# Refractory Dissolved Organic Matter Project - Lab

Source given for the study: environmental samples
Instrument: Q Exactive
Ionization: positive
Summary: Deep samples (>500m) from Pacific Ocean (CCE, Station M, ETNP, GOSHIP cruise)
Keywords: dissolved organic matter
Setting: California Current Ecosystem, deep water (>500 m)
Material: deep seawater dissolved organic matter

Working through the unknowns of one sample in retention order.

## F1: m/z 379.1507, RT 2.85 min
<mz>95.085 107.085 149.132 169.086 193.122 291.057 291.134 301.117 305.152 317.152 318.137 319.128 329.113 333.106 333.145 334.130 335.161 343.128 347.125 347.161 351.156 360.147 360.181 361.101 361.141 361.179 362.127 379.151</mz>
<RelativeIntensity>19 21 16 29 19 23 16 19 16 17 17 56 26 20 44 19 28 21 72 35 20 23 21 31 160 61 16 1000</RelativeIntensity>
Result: C21H24NaO5+; most likely C21H24O5 as [M+Na]+. No structure assigned. A better scan would help confirm this. (p = 0.73).
Peak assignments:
  379.151 C21H24NaO5+ precursor
  361.141 C21H22NaO4+
  351.156 C20H24NaO4+
  347.125 C20H20NaO4+
  335.161 C20H24NaO3+
  333.145 C20H22NaO3+
  319.128 C19H20NaO3+
  305.152 C21H21O2+
  291.134 C18H20NaO2+
  193.122 C12H17O2+
  169.086 C9H13O3+
  149.132 C11H17+
  107.085 C8H11+
  95.085 C7H11+

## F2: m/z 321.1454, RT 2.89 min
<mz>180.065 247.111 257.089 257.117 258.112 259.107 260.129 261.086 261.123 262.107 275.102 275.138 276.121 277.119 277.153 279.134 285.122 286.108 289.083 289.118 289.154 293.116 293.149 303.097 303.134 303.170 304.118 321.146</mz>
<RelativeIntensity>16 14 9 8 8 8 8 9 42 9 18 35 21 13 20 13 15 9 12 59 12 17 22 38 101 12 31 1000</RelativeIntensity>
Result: Precursor loses NH3 to 304.118, H2O to 303.134, CH4O to 289.118, C2H4O2 to 261.123.

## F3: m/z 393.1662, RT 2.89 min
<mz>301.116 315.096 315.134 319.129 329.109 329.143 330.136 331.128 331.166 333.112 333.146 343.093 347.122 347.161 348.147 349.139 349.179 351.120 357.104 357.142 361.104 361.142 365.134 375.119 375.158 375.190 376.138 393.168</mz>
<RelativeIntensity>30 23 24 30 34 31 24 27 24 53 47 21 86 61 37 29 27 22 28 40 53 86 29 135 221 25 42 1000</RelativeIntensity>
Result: Precursor loses C2H4 to 365.134.

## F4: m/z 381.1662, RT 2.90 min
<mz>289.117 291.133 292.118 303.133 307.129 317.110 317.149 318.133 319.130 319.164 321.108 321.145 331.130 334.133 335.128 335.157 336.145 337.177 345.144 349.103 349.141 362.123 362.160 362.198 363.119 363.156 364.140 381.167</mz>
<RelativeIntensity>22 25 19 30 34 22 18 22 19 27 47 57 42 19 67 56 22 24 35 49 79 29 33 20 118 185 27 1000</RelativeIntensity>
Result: Reads as metal adduct ion. (p = 0.62)

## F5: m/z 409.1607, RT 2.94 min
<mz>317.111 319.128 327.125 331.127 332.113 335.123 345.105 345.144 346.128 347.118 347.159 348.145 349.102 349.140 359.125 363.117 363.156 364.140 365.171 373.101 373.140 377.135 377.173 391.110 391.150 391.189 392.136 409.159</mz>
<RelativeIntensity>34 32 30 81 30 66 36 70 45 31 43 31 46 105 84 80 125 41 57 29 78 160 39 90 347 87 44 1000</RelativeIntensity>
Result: Tentative composition C22H26NaO6+. A better scan would help confirm this. (p = 0.64).
Peak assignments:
  409.159 C22H26NaO6+ precursor
  391.150 C22H24NaO5+
  377.135 C21H22NaO5+
  365.171 C21H26NaO4+
  363.156 C21H24NaO4+
  349.140 C20H22NaO4+
  349.102 C19H18NaO5+
  347.159 C21H24NaO3+
  345.144 C21H22NaO3+
  335.123 C19H20NaO4+

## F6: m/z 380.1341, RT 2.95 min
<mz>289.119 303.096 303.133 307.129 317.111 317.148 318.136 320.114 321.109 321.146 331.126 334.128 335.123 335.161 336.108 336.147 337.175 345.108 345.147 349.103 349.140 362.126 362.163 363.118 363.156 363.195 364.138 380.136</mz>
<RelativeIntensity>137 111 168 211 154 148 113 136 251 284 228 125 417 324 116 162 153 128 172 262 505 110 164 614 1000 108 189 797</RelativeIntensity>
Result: Reads as metal adduct ion. (p = 0.60)

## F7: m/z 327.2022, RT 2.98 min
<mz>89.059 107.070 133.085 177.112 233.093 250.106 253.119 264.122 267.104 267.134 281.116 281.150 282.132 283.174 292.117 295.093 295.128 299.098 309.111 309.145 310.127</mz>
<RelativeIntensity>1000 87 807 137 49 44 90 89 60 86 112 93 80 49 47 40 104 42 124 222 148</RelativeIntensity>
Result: Low-mass fragments fit 133.085 C6H13O3+, 107.070 C4H11O3+, 89.059 C4H9O2+. Possible markers: 133.085 (polyethylene glycol unit), 89.059 (polyethylene glycol unit). Ranked ion formulas (unconfirmed): C15H27N4O4+, score 0.17.

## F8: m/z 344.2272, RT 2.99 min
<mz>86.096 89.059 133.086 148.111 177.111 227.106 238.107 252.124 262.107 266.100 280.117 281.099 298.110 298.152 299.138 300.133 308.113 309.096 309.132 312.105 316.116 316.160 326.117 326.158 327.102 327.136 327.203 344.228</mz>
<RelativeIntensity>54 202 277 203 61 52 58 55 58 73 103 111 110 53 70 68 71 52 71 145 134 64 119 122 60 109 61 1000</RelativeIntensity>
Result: Tentative composition C14H34NO8+.

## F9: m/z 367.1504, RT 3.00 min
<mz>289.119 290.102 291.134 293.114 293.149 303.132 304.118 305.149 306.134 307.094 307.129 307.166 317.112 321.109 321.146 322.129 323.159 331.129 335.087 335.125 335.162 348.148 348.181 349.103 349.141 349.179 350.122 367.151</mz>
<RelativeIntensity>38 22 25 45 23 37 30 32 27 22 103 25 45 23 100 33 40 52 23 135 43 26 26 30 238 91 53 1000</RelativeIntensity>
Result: Tentative composition C20H24NaO5+. A better scan would help confirm this. (p = 0.84).
Peak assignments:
  367.151 C20H24NaO5+ precursor
  349.141 C20H22NaO4+
  335.125 C19H20NaO4+
  321.109 C18H18NaO4+
  307.129 C18H20NaO3+
  305.149 C19H22NaO2+
  293.149 C18H22NaO2+
  293.114 C17H18NaO3+
  291.134 C18H20NaO2+
  289.119 C18H18NaO2+

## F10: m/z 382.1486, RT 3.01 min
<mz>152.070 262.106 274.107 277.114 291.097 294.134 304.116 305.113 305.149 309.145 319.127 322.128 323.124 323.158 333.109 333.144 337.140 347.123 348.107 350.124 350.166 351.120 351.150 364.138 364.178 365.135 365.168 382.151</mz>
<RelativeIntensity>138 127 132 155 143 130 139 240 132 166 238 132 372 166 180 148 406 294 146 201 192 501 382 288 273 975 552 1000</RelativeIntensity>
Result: Reads as metal adduct ion. (p = 0.73)

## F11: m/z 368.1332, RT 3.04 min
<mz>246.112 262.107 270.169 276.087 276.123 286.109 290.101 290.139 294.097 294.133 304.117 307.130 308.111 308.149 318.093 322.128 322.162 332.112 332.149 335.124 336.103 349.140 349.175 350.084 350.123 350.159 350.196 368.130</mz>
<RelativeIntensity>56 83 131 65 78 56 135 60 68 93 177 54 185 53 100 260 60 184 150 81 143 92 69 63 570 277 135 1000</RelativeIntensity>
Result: Tentative composition C17H22NO8+. This spectrum alone may not be enough to confirm it. (p = 0.54).
Peak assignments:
  368.130 C17H22NO8+ precursor
  350.123 C17H20NO7+
  332.112 C17H18NO6+
  322.128 C16H20NO6+
  308.111 C15H18NO6+
  304.117 C16H18NO5+
  294.133 C15H20NO5+
  294.097 C14H16NO6+
  290.101 C15H16NO5+
  276.123 C15H18NO4+
  262.107 C14H16NO4+
  246.112 C14H16NO3+

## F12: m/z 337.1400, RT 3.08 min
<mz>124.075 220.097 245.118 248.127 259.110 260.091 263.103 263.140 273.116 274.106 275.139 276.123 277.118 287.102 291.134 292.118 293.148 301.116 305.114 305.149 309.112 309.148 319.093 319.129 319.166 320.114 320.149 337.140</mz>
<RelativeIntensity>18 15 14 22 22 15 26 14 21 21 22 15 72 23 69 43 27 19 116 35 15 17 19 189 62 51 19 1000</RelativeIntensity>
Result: Precursor loses H2O to 319.129, CH4O to 305.114, CH2O2 to 291.134, C2H4O2 to 277.118.

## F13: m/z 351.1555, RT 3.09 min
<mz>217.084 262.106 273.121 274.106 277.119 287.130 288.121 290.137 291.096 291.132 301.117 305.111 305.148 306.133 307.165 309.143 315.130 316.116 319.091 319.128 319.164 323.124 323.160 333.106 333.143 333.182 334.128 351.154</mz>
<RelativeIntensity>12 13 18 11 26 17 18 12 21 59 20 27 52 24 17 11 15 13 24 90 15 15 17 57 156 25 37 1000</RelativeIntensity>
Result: Tentative composition C17H23N2O6+. (p = 0.75).
Peak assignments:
  351.154 C17H23N2O6+ precursor
  334.128 C17H20NO6+
  333.143 C17H21N2O5+
  319.128 C16H19N2O5+
  316.116 C17H18NO5+
  309.143 C15H21N2O5+
  307.165 C16H23N2O4+
  306.133 C16H20NO5+
  305.148 C16H21N2O4+
  305.111 C15H17N2O5+
  301.117 C16H17N2O4+
  291.132 C15H19N2O4+
  291.096 C14H15N2O5+
  290.137 C16H20NO4+
  288.121 C16H18NO4+
  274.106 C15H16NO4+
  273.121 C15H17N2O3+
  262.106 C14H16NO4+
  217.084 C13H13O3+

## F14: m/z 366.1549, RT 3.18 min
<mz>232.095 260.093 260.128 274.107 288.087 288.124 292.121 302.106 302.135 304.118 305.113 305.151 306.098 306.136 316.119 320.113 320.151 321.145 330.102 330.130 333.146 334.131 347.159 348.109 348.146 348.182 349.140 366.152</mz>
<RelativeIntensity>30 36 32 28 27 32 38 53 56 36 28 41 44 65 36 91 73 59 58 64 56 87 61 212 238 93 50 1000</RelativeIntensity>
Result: Tentative composition C19H20N5O3+. A better scan would help confirm this.

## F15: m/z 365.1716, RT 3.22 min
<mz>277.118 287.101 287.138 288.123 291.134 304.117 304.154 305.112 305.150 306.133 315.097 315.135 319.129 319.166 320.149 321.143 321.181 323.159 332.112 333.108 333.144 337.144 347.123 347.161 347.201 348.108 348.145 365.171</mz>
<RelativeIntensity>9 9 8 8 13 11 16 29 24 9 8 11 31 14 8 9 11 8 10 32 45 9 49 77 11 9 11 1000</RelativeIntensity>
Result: Tentative composition C18H25N2O6+. A better scan would help confirm this.

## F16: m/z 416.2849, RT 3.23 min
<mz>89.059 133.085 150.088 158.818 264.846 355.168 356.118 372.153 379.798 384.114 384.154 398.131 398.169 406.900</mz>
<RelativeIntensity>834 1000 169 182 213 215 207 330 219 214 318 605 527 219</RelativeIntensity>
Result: Tentative composition C18H42NO9+.

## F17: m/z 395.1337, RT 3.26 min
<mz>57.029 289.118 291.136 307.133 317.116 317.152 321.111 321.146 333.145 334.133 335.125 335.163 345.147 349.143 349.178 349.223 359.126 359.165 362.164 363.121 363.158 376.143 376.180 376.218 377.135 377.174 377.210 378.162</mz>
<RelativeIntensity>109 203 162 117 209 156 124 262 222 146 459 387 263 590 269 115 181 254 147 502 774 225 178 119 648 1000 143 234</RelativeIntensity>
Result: Tentative composition C19H23O9+. A better scan would help confirm this.

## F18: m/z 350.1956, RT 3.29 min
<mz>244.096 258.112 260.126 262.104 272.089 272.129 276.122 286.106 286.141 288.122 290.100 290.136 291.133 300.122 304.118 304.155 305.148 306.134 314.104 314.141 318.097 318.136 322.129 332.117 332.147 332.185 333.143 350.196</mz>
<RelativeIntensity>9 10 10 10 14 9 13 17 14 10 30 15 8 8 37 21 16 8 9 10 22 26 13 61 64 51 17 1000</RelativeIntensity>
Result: Precursor loses H2O to 332.185.

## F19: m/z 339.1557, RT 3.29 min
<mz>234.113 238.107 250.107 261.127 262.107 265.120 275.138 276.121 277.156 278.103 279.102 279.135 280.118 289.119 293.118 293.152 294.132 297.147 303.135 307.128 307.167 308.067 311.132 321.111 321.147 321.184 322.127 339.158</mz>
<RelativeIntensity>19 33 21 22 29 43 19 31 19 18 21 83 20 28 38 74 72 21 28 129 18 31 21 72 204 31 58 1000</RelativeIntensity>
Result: Precursor loses NH3 to 322.127, CH4O to 307.128, C2H4O2 to 279.135.
